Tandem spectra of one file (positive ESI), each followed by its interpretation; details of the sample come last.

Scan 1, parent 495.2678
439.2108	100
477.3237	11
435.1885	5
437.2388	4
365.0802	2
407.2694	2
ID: Ion formula C30H40O4P+; adduct and structure open. A better scan would help confirm this. Some main peaks are unassigned, so the spectrum may be mixed. Observed at 15.0 min.

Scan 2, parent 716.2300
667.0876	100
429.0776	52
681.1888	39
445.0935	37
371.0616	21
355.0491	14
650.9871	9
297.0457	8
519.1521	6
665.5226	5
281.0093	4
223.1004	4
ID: Reads as siloxane background ion. A better scan would help confirm this. (p = 0.93). Observed at 15.0 min.

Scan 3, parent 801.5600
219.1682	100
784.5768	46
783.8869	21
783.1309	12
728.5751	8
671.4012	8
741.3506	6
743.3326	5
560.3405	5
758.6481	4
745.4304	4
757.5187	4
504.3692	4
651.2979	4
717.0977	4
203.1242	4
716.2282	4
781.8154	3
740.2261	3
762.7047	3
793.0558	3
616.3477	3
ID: Ion formula probably C48H73N4O6+. A better scan would help confirm this. Observed at 14.5 min.

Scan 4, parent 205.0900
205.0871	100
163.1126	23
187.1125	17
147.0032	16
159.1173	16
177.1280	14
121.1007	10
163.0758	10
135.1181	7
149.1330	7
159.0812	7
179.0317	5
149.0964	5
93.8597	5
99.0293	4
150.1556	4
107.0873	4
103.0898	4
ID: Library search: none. Formula: undetermined. Observed at 15.5 min.

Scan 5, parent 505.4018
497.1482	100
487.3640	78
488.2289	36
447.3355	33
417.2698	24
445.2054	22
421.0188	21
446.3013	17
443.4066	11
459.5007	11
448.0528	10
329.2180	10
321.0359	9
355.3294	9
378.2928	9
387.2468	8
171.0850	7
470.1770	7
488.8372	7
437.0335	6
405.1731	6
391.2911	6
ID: Ion formula probably C30H53N2O4+. A better scan would help confirm this. Observed at 15.2 min.

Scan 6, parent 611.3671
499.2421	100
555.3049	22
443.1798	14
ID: Ion formula probably C40H52O3P+. Class: Benzene and substituted derivatives. (p = 0.66). Observed at 15.6 min.
Ranked candidates for C40H51O3P [M+H]+: CC(C)(C)c1ccc(OP(Oc2ccc(-c3ccccc3)cc2)Oc2ccc(C(C)(C)C)cc2C(C)(C)C)c(C(C)(C)C)c1 (in silico) 0.10; not listed 0.90
Fragment ions: m/z 555.3049 C36H44O3P+ (loss of C4H8); m/z 499.2421 C32H36O3P+; m/z 443.1798 C28H28O3P+

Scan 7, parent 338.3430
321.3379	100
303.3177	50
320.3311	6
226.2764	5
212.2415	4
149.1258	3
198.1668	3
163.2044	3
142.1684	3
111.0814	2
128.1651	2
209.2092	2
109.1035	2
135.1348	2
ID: Ion formula probably C22H44NO+. (p = 0.83). Observed at 14.3 min.
Fragment ions: m/z 320.3311 C22H42N+ (loss of H2O)

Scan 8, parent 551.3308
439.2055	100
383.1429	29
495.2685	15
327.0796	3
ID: Tentatively bis(2,4-ditert-butylphenyl) phenyl phosphate, CC(C)(C)c1ccc(OP(=O)(Oc2ccccc2)Oc2ccc(C(C)(C)C)cc2C(C)(C)C)c(C(C)(C)C)c1 (C34H47O4P, [M+H]+). Class: Organic phosphoric acids and derivatives. (p = 0.55). Observed at 14.9 min.
Ranked candidates for C34H47O4P [M+H]+: bis(2,4-ditert-butylphenyl) phenyl phosphate, CC(C)(C)c1ccc(OP(=O)(Oc2ccccc2)Oc2ccc(C(C)(C)C)cc2C(C)(C)C)c(C(C)(C)C)c1 0.55; not listed 0.45
Fragment ions: m/z 495.2685 C30H40O4P+ (loss of C4H8); m/z 439.2055 C26H32O4P+; m/z 383.1429 C22H24O4P+

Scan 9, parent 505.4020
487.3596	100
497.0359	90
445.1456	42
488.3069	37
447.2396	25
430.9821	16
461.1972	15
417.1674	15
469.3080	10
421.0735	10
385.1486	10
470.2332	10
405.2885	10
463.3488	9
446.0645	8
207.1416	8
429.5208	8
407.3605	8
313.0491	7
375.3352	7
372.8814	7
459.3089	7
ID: Ion formula probably C30H53N2O4+. A better scan would help confirm this. Observed at 14.7 min.

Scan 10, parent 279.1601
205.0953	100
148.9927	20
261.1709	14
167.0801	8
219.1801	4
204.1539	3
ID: Ion formula C16H23O4+; adduct and structure open. A better scan would help confirm this. Some main peaks are unassigned, so the spectrum may be mixed. Observed at 15.1 min.

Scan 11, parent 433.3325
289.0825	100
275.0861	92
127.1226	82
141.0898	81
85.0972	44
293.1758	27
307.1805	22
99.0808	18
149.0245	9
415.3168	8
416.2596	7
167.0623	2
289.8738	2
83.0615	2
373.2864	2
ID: Ion formula probably C27H45O4+. A better scan would help confirm this. Some main peaks are unassigned, so the spectrum may be mixed. Observed at 14.2 min.

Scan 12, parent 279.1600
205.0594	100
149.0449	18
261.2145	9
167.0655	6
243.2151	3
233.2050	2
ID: Ion formula C16H23O4+; adduct and structure open. A better scan would help confirm this. Some main peaks are unassigned, so the spectrum may be mixed. Observed at 14.3 min.

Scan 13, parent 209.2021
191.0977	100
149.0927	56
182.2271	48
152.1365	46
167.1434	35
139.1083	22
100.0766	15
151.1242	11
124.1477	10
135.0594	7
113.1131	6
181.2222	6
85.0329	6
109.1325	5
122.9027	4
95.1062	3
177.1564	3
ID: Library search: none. Formula: undetermined. Low-mass fragments fit 151.1242 C9H15N2+. Observed at 14.8 min.

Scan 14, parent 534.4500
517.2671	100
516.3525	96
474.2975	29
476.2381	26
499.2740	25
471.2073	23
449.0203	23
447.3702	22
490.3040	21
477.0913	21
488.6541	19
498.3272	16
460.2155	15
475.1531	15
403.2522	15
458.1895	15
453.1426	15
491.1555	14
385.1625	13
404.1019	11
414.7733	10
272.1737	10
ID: Ion formula probably C33H60NO4+. A better scan would help confirm this. Some main peaks are unassigned, so the spectrum may be mixed. Observed at 15.5 min.

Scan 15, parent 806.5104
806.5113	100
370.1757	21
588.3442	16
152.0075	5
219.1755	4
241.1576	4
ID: Tentatively CC(C)Cc1cc(Cn2c(=O)n(Cc3cc(CC(C)C)c(O)c(C(C)(C)C)c3)c(=O)n(Cc3cc(CC(C)C)c(O)c(C(C)(C)C)c3)c2=O)cc(C(C)(C)C)c1O or a related isomer (C48H69N3O6, [M+Na]+). Class: Benzene and substituted derivatives. (p = 0.51). Observed at 14.1 min.
Ranked candidates for C48H69N3O6 [M+Na]+: Irganox 3114, CC(C)(C)c1cc(Cn2c(=O)n(Cc3cc(C(C)(C)C)c(O)c(C(C)(C)C)c3)c(=O)n(Cc3cc(C(C)(C)C)c(O)c(C(C)(C)C)c3)c2=O)cc(C(C)(C)C)c1O 0.30; CC(C)Cc1cc(Cn2c(=O)n(Cc3cc(CC(C)C)c(O)c(C(C)(C)C)c3)c(=O)n(Cc3cc(CC(C)C)c(O)c(C(C)(C)C)c3)c2=O)cc(C(C)(C)C)c1O 0.03; not listed 0.67
Fragment ions: m/z 806.5113 C48H69N3NaO6+ (precursor); m/z 219.1755 C15H23O+; m/z 152.0075 C3H3N3NaO3+

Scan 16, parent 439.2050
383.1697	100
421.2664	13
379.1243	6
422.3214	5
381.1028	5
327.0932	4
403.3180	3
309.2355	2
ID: Ion formula probably C26H32O4P+. A better scan would help confirm this. Some main peaks are unassigned, so the spectrum may be mixed. Observed at 15.0 min.

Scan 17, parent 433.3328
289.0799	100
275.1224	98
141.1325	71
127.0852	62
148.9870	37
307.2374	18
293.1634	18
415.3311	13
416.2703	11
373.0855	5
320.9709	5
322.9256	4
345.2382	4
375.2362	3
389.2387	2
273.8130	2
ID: Ion formula probably C27H45O4+. A better scan would help confirm this. Some main peaks are unassigned, so the spectrum may be mixed. Observed at 15.1 min.

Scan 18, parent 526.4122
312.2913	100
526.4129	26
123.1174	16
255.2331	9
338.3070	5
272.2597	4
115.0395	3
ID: Ion formula probably C28H57NNaO6+. This ion alone may not settle the call. (p = 0.57). Observed at 14.4 min.
Fragment ions: m/z 526.4129 C28H57NNaO6+ (precursor); m/z 338.3070 C21H40NO2+; m/z 312.2913 C19H38NO2+; m/z 255.2331 C16H31O2+; m/z 123.1174 C9H15+

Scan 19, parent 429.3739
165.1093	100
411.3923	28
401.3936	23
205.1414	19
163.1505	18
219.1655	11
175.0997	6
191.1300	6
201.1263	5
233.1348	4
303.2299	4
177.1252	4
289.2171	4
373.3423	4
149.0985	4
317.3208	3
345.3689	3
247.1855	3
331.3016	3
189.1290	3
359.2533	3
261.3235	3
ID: Ion formula C29H49O2+; adduct and structure open. A better scan would help confirm this. Some main peaks are unassigned, so the spectrum may be mixed. Observed at 15.7 min.

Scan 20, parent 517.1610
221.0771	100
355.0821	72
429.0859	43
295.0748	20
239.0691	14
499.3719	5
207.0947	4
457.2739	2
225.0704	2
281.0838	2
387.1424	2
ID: Reads as siloxane background ion. A better scan would help confirm this. (p = 0.93). Observed at 15.4 min.

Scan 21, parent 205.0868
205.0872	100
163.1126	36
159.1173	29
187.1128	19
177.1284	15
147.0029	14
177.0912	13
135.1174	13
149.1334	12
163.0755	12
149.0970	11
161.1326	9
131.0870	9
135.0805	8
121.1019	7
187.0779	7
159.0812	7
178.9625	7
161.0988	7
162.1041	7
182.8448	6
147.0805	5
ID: Ion formula probably C12H13O3+. A better scan would help confirm this. Observed at 14.9 min.

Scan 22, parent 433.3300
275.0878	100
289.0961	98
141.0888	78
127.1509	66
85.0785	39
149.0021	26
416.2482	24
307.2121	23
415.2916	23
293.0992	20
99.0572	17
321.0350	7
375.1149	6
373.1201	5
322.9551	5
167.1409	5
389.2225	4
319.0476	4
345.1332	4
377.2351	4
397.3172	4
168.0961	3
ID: Ion formula probably C27H45O4+. A better scan would help confirm this. Some main peaks are unassigned, so the spectrum may be mixed. Observed at 15.8 min.

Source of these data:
Instrument: LTQ Velos ETD
Run type: pooled QC
Method: LC-MS/MS lipidomics, positive mode
Data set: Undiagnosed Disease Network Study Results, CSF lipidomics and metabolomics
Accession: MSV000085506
